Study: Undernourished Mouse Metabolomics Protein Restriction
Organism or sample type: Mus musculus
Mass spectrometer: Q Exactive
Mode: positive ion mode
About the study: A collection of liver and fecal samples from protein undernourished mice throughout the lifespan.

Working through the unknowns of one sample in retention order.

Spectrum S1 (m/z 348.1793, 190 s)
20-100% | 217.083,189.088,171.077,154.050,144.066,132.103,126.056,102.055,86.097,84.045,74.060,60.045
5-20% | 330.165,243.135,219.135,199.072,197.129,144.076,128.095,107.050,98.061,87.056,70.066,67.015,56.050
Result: Tentatively Ser-Glu-Ile, CCC(C)C(NC(=O)C(CCC(=O)O)NC(=O)C(N)CO)C(=O)O or a related isomer (C14H25N3O7, [M+H]+).
Structure candidates for C14H25N3O7 [M+H]+, most likely first: Ser-Glu-Ile, CCC(C)C(NC(=O)C(CCC(=O)O)NC(=O)C(N)CO)C(=O)O (12%); Ser-Glu-Leu, CC(C)CC(NC(=O)C(CCC(=O)O)NC(=O)C(N)CO)C(=O)O (12%); none of these (76%)
Assigned peaks: 56.050 C3H6N+; 60.045 C2H6NO+; 70.066 C4H8N+; 74.060 C3H8NO+; 84.045 C4H6NO+; 86.097 C5H12N+; 87.056 C3H7N2O+; 98.061 C5H8NO+; 102.055 C4H8NO2+; 107.050 C7H7O+; 126.056 C6H8NO2+; 132.103 C6H14NO2+; 144.066 C6H10NO3+; 144.076 C5H10N3O2+; 154.050 C7H8NO3+; 171.077 C7H11N2O3+; 189.088 C7H13N2O4+; 197.129 C10H17N2O2+; 199.072 C8H11N2O4+; 217.083 C8H13N2O5+; 219.135 C9H19N2O4+; 243.135 C11H19N2O4+; 330.165 C14H24N3O6+

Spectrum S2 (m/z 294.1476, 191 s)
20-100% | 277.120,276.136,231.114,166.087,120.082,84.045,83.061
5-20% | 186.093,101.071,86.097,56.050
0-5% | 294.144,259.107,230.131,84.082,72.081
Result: Tentatively Gln-Phe, NC(=O)CCC(N)C(=O)NC(Cc1ccccc1)C(=O)O or a related isomer (C14H19N3O4, [M+H]+). Likely class: Carboxylic acids and derivatives.
Structure candidates for C14H19N3O4 [M+H]+, most likely first: Gln-Phe, NC(=O)CCC(N)C(=O)NC(Cc1ccccc1)C(=O)O (70%); none of these (30%)
Assigned peaks: 56.050 C3H6N+; 83.061 C4H7N2+; 84.045 C4H6NO+; 84.082 C5H10N+; 86.097 C5H12N+; 101.071 C4H9N2O+; 120.082 C8H10N+; 166.087 C9H12NO2+; 186.093 C12H12NO+; 230.131 C13H16N3O+; 231.114 C13H15N2O2+; 259.107 C14H15N2O3+; 276.136 C14H18N3O3+; 277.120 C14H17N2O4+; 294.144 C14H20N3O4+ (precursor)

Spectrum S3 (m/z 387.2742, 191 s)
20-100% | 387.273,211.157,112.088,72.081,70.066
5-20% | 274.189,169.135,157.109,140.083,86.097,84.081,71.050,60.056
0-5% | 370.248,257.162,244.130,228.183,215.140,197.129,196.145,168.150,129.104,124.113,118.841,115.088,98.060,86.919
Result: Ion C17H35N6O4+, likely [M+H]+ of C17H34N6O4; structure open. Likely class: Polypeptides. A better scan would help confirm this.
Structure candidates for C17H34N6O4 [M+H]+, most likely first: Arg-Val-Ile, CCC(C)C(NC(=O)C(NC(=O)C(N)CCCN=C(N)N)C(C)C)C(=O)O (15%); Arg-Val-Leu, CC(C)CC(NC(=O)C(NC(=O)C(N)CCCN=C(N)N)C(C)C)C(=O)O (9%); none of these (76%)
Assigned peaks: 70.066 C4H8N+; 71.050 C4H7O+; 72.081 C4H10N+; 84.081 C5H10N+; 86.097 C5H12N+; 112.088 C5H10N3+; 140.083 C6H10N3O+; 157.109 C6H13N4O+; 169.135 C9H17N2O+; 211.157 C10H19N4O+; 215.140 C10H19N2O3+; 244.130 C10H18N3O4+; 274.189 C11H24N5O3+; 370.248 C17H32N5O4+; 387.273 C17H35N6O4+ (precursor)

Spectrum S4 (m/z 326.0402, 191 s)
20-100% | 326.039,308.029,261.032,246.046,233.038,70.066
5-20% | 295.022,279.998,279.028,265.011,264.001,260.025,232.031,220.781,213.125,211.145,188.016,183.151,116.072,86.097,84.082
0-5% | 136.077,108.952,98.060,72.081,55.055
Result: Tentatively Urothion, CSc1c(C(O)CO)sc2nc3nc(N)[nH]c(=O)c3nc12 (C11H11N5O3S2, [M+H]+).
Structure candidates for C11H11N5O3S2 [M+H]+, most likely first: Urothion, CSc1c(C(O)CO)sc2nc3nc(N)[nH]c(=O)c3nc12 (70%); none of these (30%)
Assigned peaks: 55.055 C4H7+; 70.066 C4H8N+; 98.060 C5H8NO+; 136.077 C8H10NO+; 246.046 C10H8N5OS+; 260.025 C10H6N5O2S+; 264.001 C9H6N5OS2+; 279.998 C9H6N5O2S2+; 308.029 C11H10N5O2S2+; 326.039 C11H12N5O3S2+ (precursor)

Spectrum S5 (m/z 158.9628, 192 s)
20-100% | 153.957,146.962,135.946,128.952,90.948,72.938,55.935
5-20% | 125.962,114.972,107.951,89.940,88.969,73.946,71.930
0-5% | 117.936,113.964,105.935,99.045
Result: Likely inorganic or metal-containing ion.

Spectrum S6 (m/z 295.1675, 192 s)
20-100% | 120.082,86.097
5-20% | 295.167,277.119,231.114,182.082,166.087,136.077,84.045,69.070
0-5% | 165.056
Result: Tentatively H-Leu-Tyr-OH, CC(C)CC(N)C(=O)NC(Cc1ccc(O)cc1)C(=O)O or a related isomer (C15H22N2O4, [M+H]+). Likely class: Carboxylic acids and derivatives.
Structure candidates for C15H22N2O4 [M+H]+, most likely first: H-Leu-Tyr-OH, CC(C)CC(N)C(=O)NC(Cc1ccc(O)cc1)C(=O)O (56%); Ile-Tyr, CCC(C)C(N)C(=O)NC(Cc1ccc(O)cc1)C(=O)O (11%); none of these (33%)
Assigned peaks: 69.070 C5H9+; 84.045 C4H6NO+; 86.097 C5H12N+; 120.082 C8H10N+; 136.077 C8H10NO+; 166.087 C9H12NO2+; 182.082 C9H12NO3+; 231.114 C13H15N2O2+; 295.167 C15H23N2O4+ (precursor)

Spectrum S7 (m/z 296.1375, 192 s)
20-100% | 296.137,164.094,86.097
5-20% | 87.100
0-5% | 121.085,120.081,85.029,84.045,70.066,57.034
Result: Tentatively n6-ethyladenosine, CCNc1ncnc2c1ncn2C1OC(CO)C(O)C1O or a related isomer (C12H17N5O4, [M+H]+).
Structure candidates for C12H17N5O4 [M+H]+, most likely first: N6,N6-Dimethyladenosine, CN(C)c1ncnc2c1ncn2C1OC(CO)C(O)C1O (21%); n6-ethyladenosine, CCNc1ncnc2c1ncn2C1OC(CO)C(O)C1O (4%); none of these (75%)
Assigned peaks: 86.097 C5H12N+; 120.081 C8H10N+; 164.094 C7H10N5+; 296.137 C12H18N5O4+ (precursor)

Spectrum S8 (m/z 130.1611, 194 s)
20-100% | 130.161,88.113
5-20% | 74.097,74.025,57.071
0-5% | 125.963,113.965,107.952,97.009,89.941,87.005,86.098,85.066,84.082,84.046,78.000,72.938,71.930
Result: Losses from the precursor: C3H6 to 88.113, C4H8 to 74.097. Low-mass fragments fit 88.113 C5H14N+, 74.097 C4H12N+, 57.071 C4H9+.

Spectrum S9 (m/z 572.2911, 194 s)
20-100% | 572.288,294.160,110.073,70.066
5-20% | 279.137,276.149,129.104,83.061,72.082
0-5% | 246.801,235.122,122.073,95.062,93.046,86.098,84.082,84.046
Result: Low-mass fragments fit 83.061 C4H7N2+, 72.082 C4H10N+, 70.066 C4H8N+. Often a marker: 70.066 (proline immonium); isomers are possible.

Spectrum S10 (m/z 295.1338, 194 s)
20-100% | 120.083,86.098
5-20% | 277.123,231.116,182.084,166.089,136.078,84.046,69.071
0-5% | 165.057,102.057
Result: Low-mass fragments fit 86.098 C5H12N+, 84.046 C4H6NO+, 69.071 C5H9+. Often a marker: 86.098 (leucine or isoleucine immonium), 84.046 (glutamate or glutamine fragment); isomers are possible.

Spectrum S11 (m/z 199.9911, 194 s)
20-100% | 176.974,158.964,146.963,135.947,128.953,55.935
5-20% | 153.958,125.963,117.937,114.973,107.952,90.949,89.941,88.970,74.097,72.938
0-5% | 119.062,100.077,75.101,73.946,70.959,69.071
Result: Likely inorganic or metal-containing ion.

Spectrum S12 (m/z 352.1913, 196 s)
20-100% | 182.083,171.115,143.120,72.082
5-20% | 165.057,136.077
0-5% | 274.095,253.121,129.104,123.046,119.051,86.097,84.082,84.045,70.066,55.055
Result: Ion C17H26N3O5+, likely [M+H]+ of C17H25N3O5; structure open. A better scan would help confirm this.
Structure candidates for C17H25N3O5 [M+H]+, most likely first: Val-Ala-Tyr, CC(NC(=O)C(N)C(C)C)C(=O)NC(Cc1ccc(O)cc1)C(=O)O (29%); Ala-Val-Tyr, CC(N)C(=O)NC(C(=O)NC(Cc1ccc(O)cc1)C(=O)O)C(C)C (3%); none of these (68%)
Assigned peaks: 55.055 C4H7+; 72.082 C4H10N+; 84.082 C5H10N+; 123.046 C7H7O2+; 136.077 C8H10NO+; 143.120 C7H15N2O+; 171.115 C8H15N2O2+

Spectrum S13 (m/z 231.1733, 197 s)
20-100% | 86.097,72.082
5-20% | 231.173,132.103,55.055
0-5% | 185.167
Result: Ion C11H23N2O3+, likely [M+H]+ of C11H22N2O3; structure open. A better scan would help confirm this.
Assigned peaks: 55.055 C4H7+; 72.082 C4H10N+; 86.097 C5H12N+; 132.103 C6H14NO2+; 231.173 C11H23N2O3+ (precursor)

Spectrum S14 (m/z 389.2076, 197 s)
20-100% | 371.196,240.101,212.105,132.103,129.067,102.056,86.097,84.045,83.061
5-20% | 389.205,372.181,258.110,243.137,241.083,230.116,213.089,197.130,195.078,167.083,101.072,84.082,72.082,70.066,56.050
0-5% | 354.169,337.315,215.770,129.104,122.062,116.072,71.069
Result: Tentatively Gln-Glu-Leu, CC(C)CC(NC(=O)C(CCC(=O)O)NC(=O)C(N)CCC(N)=O)C(=O)O or a related isomer (C16H28N4O7, [M+H]+). Likely class: Carboxylic acids and derivatives.
Structure candidates for C16H28N4O7 [M+H]+, most likely first: Gln-Glu-Leu, CC(C)CC(NC(=O)C(CCC(=O)O)NC(=O)C(N)CCC(N)=O)C(=O)O (34%); Gln-Glu-Ile, CCC(C)C(NC(=O)C(CCC(=O)O)NC(=O)C(N)CCC(N)=O)C(=O)O (9%); Glu-Gln-Leu, CC(C)CC(NC(=O)C(CCC(N)=O)NC(=O)C(N)CCC(=O)O)C(=O)O (8%); none of these (49%)
Assigned peaks: 56.050 C3H6N+; 70.066 C4H8N+; 72.082 C4H10N+; 83.061 C4H7N2+; 84.045 C4H6NO+; 84.082 C5H10N+; 86.097 C5H12N+; 101.072 C4H9N2O+; 102.056 C4H8NO2+; 129.067 C5H9N2O2+; 132.103 C6H14NO2+; 167.083 C8H11N2O2+; 195.078 C9H11N2O3+; 197.130 C10H17N2O2+; 213.089 C9H13N2O4+; 241.083 C10H13N2O5+; 258.110 C10H16N3O5+; 371.196 C16H27N4O6+; 372.181 C16H26N3O7+; 389.205 C16H29N4O7+ (precursor)

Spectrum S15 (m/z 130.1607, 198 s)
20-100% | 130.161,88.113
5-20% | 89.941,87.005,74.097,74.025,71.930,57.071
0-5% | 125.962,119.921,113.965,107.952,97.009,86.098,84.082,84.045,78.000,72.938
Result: Ion formula probably C8H20N+. A better scan would help confirm this.
Assigned peaks: 57.071 C4H9+; 74.097 C4H12N+; 88.113 C5H14N+; 130.161 C8H20N+ (precursor)

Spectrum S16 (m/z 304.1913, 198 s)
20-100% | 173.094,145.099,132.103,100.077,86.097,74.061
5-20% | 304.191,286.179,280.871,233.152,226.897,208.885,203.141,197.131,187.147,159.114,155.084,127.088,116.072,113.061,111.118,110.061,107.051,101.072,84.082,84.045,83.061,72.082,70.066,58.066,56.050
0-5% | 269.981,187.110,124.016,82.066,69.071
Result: Ion formula probably C18H26NO3+.
Assigned peaks: 56.050 C3H6N+; 58.066 C3H8N+; 69.071 C5H9+; 70.066 C4H8N+; 72.082 C4H10N+; 74.061 C3H8NO+; 82.066 C5H8N+; 84.045 C4H6NO+; 84.082 C5H10N+; 86.097 C5H12N+; 100.077 C5H10NO+; 107.051 C7H7O+; 110.061 C6H8NO+; 111.118 C8H15+; 113.061 C6H9O2+; 116.072 C5H10NO2+; 132.103 C6H14NO2+; 286.179 C18H24NO2+; 304.191 C18H26NO3+ (precursor)
